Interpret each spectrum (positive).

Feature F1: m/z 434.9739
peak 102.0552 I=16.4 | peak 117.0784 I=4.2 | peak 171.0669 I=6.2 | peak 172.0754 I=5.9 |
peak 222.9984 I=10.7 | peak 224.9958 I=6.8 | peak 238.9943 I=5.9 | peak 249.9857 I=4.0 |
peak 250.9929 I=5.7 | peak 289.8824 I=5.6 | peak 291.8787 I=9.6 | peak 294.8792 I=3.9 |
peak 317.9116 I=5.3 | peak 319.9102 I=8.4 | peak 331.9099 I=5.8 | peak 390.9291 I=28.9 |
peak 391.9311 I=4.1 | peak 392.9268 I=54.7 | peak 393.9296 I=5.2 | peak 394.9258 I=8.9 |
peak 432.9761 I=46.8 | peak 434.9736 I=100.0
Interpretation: Likely inorganic or metal-containing ion. Estimated probability 0.80. tR 5.3 min.

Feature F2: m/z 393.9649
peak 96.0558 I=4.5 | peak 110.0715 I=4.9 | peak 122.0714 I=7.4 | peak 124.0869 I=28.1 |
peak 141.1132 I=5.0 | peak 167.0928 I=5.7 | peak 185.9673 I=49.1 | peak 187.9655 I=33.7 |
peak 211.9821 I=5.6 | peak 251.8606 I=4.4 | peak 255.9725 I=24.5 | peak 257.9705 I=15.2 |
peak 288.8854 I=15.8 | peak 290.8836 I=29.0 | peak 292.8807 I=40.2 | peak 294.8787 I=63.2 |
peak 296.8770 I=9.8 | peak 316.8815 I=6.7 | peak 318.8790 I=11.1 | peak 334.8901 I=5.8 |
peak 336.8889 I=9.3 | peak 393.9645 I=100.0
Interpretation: Likely inorganic or metal-containing ion. Estimated probability 0.80. tR 5.3 min.

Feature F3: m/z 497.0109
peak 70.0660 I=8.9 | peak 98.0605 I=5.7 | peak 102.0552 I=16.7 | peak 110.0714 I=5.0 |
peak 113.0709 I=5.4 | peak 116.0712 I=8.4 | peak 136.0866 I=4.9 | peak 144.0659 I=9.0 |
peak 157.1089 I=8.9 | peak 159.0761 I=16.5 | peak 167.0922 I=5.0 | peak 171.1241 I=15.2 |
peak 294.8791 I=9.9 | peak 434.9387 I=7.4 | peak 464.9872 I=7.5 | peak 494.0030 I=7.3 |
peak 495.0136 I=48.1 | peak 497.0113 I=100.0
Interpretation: Low-mass fragments fit 171.1241 C7H15N4O+, 159.0761 C6H11N2O3+, 144.0659 C6H10NO3+, 136.0866 C7H10N3+, 116.0712 C5H10NO2+, 113.0709 C5H9N2O+, 110.0714 C5H8N3+, 102.0552 C4H8NO2+, 98.0605 C5H8NO+, 70.0660 C4H8N+. Commonly read as 70.0660 (proline immonium), though other structures fit. No formula scored well. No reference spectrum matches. tR 5.3 min.

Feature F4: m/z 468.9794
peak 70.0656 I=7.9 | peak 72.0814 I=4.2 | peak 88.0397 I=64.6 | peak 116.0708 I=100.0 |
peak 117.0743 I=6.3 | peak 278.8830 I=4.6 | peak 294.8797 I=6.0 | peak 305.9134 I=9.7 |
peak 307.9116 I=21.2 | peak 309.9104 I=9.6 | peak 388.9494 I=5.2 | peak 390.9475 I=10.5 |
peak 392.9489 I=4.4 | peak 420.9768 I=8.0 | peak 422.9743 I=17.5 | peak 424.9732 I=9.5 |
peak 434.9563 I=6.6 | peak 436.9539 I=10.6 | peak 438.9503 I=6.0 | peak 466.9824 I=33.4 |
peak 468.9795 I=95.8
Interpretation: Likely inorganic or metal-containing ion. Estimated probability 0.80. tR 5.3 min.

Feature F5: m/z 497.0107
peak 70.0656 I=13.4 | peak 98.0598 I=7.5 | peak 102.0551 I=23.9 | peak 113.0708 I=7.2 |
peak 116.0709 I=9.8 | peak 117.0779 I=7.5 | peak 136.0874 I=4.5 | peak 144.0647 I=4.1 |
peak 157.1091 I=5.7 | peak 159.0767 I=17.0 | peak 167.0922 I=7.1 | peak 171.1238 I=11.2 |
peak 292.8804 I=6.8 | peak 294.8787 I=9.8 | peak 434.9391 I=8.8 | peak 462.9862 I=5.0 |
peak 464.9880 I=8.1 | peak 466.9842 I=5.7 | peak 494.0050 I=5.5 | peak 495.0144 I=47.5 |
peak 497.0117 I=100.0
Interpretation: Low-mass fragments fit 171.1238 C7H15N4O+, 159.0767 C6H11N2O3+, 116.0709 C5H10NO2+, 113.0708 C5H9N2O+, 102.0551 C4H8NO2+, 70.0656 C4H8N+. Commonly read as 70.0656 (proline immonium), though other structures fit. No formula scored well. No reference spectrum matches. tR 5.3 min.

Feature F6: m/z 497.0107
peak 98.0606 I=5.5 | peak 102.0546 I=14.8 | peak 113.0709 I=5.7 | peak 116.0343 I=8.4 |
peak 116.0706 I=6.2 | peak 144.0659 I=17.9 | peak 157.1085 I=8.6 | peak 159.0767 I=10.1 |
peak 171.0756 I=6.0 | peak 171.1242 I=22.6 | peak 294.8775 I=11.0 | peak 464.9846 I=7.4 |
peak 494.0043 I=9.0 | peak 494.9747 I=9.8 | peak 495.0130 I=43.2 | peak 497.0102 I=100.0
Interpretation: Mass differences fit CH4O to 464.9846. Low-mass fragments fit 171.1242 C7H15N4O+, 159.0767 C6H11N2O3+, 157.1085 C6H13N4O+, 144.0659 C6H10NO3+, 116.0706 C5H10NO2+, 116.0343 C4H6NO3+, 113.0709 C5H9N2O+, 102.0546 C4H8NO2+, 98.0606 C5H8NO+. No formula scored well. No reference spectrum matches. tR 5.3 min.

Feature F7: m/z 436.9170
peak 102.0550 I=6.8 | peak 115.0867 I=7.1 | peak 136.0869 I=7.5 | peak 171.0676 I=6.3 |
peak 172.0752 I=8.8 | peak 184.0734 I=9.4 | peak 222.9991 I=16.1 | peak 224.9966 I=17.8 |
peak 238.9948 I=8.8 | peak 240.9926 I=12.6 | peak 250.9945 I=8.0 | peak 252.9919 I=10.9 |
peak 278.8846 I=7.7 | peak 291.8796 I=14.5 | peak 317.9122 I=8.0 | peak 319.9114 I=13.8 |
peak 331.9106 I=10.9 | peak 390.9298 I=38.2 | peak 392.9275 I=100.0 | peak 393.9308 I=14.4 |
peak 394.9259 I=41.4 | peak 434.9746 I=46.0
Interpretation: Mass differences fit CO2 to 392.9275. Low-mass fragments fit 136.0869 C7H10N3+, 115.0867 C5H11N2O+, 102.0550 C4H8NO2+. No formula scored well. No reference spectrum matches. tR 5.3 min.

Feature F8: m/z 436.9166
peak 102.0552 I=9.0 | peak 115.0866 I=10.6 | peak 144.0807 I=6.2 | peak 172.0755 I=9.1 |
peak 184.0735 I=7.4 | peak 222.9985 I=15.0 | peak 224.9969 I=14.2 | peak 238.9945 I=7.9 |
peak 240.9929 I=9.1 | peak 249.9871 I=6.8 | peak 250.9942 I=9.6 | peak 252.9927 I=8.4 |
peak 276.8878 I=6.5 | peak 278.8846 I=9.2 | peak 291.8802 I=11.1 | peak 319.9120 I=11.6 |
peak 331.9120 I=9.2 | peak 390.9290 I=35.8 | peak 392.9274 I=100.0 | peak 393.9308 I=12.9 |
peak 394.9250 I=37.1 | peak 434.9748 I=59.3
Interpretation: Mass differences fit CO2 to 392.9274. Low-mass fragments fit 144.0807 C10H10N+, 115.0866 C5H11N2O+, 102.0552 C4H8NO2+. No formula scored well. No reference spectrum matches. tR 5.3 min.

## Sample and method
Source: Aplysina (sponge)
Material: frozen sponge tissue
Method: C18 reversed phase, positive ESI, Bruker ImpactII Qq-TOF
Extract: dichloromethane-methanol (1:1)
Study: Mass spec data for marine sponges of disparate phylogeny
